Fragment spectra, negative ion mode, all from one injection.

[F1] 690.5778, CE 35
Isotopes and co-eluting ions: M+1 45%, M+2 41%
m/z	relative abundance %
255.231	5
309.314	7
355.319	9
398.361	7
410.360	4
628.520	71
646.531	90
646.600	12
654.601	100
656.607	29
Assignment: C40H81ClNO5-; most likely C40H81NO5 as [M+Cl]-. No structure assigned. Likely class: Sphingolipids. Observed at 9.3 min.
Peak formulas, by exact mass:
- 255.231: C16H31O2-
- 309.314: C21H41O-
- 355.319: C22H43O3-
- 398.361: C24H48NO3-
- 654.601: C40H80NO5- loss of HCl

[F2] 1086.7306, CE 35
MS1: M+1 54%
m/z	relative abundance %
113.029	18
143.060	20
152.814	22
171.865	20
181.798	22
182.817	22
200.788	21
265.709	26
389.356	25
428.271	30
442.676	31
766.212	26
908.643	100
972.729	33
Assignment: Ion formula probably C56H105NNaO17-. Another ion of the same compound would help confirm this. Much of the strong signal is not assigned to this ion. Observed at 9.5 min.

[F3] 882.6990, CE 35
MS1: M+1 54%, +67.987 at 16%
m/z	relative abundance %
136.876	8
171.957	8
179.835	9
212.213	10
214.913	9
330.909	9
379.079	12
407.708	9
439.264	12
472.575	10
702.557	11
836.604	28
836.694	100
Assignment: Ion formula C51H96NO10-; adduct and structure open. A better scan would help confirm this. Observed at 9.8 min.
Peak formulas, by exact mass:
- 836.694: C50H94NO8- loss of CH2O2

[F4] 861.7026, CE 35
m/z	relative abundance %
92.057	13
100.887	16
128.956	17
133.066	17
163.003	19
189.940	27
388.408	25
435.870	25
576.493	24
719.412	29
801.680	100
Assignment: A weak lead: PE-Cer 44:0;O2, C46H95N2O6P, [M+CH3COO]-. Observed at 9.9 min.
Peak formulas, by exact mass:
- 133.066: C9H9O-
- 801.680: C46H94N2O6P- loss of C2H4O2

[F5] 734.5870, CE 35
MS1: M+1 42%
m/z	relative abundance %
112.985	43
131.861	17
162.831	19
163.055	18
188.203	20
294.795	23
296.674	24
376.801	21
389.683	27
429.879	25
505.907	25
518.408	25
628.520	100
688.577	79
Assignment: Ion formula probably C42H81NNaO7-. Another ion of the same compound would help confirm this. Much of the strong signal is not assigned to this ion. Observed at 10.0 min.

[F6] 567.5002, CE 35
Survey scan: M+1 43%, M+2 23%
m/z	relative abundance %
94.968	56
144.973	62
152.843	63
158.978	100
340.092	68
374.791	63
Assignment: Reads as inorganic or metal-containing ion. Observed at 10.0 min.

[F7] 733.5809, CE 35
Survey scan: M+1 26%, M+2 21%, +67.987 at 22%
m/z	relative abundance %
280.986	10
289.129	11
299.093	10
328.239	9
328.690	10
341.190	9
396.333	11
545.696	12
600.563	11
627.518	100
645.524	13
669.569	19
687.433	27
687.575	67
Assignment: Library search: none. Tentative formulas, best first: C41H81O10- 0.73. Assuming C41H81O10-: assigned ions: 687.575 C40H79O8-, 669.569 C40H77O7-, 645.524 C37H73O8-, 627.518 C37H71O7-, 289.129 C13H21O7-. Mass differences fit CH2O2 to 687.575. Observed at 10.3 min.

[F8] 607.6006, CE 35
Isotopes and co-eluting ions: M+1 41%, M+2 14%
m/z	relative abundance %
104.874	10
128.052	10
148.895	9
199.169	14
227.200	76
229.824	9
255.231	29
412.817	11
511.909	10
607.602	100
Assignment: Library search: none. Tentative formulas, best first: C40H79O3- 0.64. Top candidate: [M-H]- of C40H80O3. Assuming C40H79O3-: fragment formulas: 255.231 C16H31O2-, 227.200 C14H27O2-, 199.169 C12H23O2-. Observed at 10.4 min.

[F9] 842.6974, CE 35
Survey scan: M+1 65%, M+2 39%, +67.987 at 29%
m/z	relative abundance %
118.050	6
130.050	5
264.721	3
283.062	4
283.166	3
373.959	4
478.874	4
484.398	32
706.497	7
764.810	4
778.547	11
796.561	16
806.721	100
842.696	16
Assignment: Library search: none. No formula scored well. Mass differences fit HCl to 806.721. Observed at 10.4 min.

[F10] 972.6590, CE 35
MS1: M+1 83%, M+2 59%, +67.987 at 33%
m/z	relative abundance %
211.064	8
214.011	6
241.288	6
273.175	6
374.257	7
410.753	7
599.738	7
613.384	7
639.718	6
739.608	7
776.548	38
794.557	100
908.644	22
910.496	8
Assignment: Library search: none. No formula scored well. Mass differences fit CH2O2 + H2O to 908.644. Observed at 10.7 min.

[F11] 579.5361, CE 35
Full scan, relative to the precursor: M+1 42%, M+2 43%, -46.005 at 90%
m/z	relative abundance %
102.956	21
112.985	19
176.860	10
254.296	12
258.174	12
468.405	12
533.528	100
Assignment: Ion formula probably C37H71O4-. Observed at 11.1 min.
Peak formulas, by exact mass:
- 533.528: C36H69O2- loss of CH2O2

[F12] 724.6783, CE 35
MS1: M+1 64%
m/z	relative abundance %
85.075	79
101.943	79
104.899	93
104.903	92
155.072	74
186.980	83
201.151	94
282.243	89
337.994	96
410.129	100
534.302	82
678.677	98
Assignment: Ion formula probably C45H90NO5-. A better scan would help confirm this. Much of the strong signal is not assigned to this ion. Observed at 11.2 min.

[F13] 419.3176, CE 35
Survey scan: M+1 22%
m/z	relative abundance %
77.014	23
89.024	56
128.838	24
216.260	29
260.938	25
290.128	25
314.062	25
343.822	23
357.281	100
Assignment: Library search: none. Tentative formulas, best first: C26H43O4- 0.18. Observed at 12.0 min.

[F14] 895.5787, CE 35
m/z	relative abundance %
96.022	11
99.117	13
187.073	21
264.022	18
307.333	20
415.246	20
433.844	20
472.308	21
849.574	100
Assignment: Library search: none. No formula scored well. Mass differences fit CH2O2 to 849.574. The spectrum may be mixed. Observed at 12.1 min.

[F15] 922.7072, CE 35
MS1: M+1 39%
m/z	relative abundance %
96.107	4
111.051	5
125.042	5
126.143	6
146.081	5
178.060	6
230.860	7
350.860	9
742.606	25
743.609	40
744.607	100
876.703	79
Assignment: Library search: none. No formula scored well. Mass differences fit CH2O2 to 876.703. Observed at 12.4 min.

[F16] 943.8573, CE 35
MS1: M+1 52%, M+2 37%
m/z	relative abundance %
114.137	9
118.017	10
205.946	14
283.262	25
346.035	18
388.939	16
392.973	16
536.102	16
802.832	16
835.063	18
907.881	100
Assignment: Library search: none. No formula scored well. Mass differences fit HCl to 907.881, C2H8NO4P to 802.832. Observed at 13.7 min.

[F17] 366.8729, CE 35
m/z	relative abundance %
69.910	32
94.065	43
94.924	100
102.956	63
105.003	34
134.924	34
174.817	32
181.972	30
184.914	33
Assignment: Reads as inorganic or metal-containing ion. The spectrum may be mixed. Observed at 14.9 min.

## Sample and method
Species: Homo sapiens
Acquired on: Obitrap ID-X Tribrid
This injection: method: HILIC, negative ESI, metabolomics; decomposition stage: Skeletonised; material: tibial bone; time: 219 days post-mortem; clinical group: deceased body donor
Dataset: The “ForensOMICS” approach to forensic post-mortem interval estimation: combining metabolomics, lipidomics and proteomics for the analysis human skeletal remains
